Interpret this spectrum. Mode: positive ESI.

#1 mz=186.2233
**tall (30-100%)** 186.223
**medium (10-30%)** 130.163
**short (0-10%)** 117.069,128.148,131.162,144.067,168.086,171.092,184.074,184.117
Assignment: Tentative composition C12H28N+. A better scan would help confirm this. Observed at 244 s.

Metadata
Source given for the study: animalia
MS platform: maXis
Preparation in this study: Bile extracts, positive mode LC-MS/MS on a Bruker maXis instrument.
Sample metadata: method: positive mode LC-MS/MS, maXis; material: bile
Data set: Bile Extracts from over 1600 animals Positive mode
Keywords: Bile Acids, Animals, Bile Salts
Accession: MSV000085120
